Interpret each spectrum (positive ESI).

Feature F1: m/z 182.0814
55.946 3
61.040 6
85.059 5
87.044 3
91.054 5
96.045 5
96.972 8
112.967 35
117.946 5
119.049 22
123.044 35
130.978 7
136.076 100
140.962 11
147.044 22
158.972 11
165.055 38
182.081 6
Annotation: Likely Tyrosine, NC(Cc1ccc(O)cc1)C(=O)O (C9H11NO3, [M+H]+). Likely class: Carboxylic acids and derivatives. (p = 0.79). RT 0.3 min.
Ranked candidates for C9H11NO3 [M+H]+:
- Tyrosine, NC(Cc1ccc(O)cc1)C(=O)O, p=0.79
- something else, p=0.21

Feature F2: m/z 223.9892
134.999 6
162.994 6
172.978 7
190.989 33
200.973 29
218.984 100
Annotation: Reads as metal adduct ion. (p = 0.58). RT 0.2 min.

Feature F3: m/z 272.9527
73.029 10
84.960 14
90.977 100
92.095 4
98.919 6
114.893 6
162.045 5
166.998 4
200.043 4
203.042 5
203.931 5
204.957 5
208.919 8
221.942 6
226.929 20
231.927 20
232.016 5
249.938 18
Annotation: Reads as inorganic or metal-containing ion. (p = 0.80). RT 0.2 min.

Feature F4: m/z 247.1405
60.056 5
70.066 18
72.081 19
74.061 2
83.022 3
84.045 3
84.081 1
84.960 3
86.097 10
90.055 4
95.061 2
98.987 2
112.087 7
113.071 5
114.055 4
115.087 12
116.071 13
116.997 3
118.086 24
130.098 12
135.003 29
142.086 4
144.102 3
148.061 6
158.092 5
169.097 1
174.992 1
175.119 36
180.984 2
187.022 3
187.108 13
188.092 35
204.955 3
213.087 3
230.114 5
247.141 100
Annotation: Ion C9H19N4O4+, likely [M+H]+ of C9H18N4O4; structure open. Likely class: Carboxylic acids and derivatives. (p = 0.90). RT 0.3 min.
Ranked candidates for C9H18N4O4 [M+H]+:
- CC(O)C(=O)NC(CCCNC(=N)N)C(=O)O (in silico), p=0.13
- something else, p=0.87

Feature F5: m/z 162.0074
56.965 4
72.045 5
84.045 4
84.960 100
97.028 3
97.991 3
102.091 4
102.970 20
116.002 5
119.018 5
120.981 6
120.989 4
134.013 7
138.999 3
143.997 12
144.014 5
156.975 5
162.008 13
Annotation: Reads as inorganic or metal-containing ion. (p = 0.80). RT 0.2 min.

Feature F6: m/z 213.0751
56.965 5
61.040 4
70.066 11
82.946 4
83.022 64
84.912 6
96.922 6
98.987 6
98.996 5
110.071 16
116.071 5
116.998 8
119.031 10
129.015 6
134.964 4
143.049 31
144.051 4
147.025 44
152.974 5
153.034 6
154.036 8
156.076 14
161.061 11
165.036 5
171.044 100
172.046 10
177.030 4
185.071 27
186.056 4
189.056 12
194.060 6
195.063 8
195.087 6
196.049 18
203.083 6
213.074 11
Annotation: Tentative composition C6H14KN4O2+. This ion alone may not settle the call. Some main peaks are unassigned, so the spectrum may be mixed. RT 0.2 min.

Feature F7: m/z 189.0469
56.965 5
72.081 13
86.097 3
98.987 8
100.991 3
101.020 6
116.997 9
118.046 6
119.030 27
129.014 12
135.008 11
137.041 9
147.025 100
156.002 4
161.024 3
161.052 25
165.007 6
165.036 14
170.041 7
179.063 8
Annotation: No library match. No confident formula. Precursor loses CO to 161.052. RT 0.3 min.

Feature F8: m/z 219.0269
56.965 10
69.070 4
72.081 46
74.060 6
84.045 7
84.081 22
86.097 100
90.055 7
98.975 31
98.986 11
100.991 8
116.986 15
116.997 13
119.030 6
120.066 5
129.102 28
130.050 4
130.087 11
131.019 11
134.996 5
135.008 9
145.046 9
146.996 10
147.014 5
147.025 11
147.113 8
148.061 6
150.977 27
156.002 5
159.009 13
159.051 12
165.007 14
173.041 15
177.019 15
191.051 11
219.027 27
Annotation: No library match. No confident formula. Small ions: 90.055 C3H8NO2+, 84.045 C4H6NO+, 74.060 C3H8NO+. RT 0.3 min.

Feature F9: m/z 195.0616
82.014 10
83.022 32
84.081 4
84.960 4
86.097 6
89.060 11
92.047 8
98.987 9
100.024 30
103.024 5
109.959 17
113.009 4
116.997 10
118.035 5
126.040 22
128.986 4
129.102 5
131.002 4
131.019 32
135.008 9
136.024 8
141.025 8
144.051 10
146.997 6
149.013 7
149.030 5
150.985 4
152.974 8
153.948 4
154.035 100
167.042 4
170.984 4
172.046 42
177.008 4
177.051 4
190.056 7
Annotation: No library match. No confident formula. Small ions: 89.060 C4H9O2+. RT 0.3 min.

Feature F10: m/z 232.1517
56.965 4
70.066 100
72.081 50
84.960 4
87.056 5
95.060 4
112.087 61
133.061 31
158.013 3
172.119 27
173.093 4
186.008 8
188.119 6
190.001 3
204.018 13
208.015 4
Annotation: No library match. No confident formula. Small ions: 172.119 C6H14N5O+, 112.087 C5H10N3+. RT 0.3 min.

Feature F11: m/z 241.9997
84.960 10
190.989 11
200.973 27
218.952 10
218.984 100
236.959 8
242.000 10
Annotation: Reads as inorganic or metal-containing ion. (p = 0.80). RT 0.2 min.

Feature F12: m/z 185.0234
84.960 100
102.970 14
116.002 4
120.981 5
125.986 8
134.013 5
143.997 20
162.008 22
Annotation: Likely calcium adduct ion: CaC5H9N2O3+. (p = 0.93). RT 0.2 min.

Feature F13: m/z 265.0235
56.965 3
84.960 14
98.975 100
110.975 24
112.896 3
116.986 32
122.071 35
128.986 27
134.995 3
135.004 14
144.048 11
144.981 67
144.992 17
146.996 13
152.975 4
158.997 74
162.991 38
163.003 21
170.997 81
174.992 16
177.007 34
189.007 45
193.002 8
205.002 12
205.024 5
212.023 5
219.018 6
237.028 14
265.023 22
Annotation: Likely calcium adduct ion: CaC7H13O8+. (p = 0.97). RT 0.3 min.

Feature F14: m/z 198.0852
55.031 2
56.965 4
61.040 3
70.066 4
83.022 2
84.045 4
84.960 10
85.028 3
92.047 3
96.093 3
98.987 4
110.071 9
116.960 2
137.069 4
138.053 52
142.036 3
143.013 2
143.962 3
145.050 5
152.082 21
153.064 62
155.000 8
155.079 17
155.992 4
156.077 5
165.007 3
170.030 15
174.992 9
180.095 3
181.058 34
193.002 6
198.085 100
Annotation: [M+Na]+ of C6H13N3O3; a weak lead is Citrulline, NC(=O)NCCCC(N)C(=O)O or something close to it. Likely class: Carboxylic acids and derivatives. (p = 0.68). RT 0.3 min.
Ranked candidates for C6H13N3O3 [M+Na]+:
- Citrulline, NC(=O)NCCCC(N)C(=O)O, p=0.25
- something else, p=0.75

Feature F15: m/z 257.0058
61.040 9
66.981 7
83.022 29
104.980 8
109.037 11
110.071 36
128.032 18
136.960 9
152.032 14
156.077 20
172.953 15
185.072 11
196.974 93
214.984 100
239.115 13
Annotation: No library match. No confident formula. RT 0.3 min.

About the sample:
Species: Homo sapiens
Acquired on: Q Exactive
Material: skin swab
Project: Pharm vs Control Skin study
MassIVE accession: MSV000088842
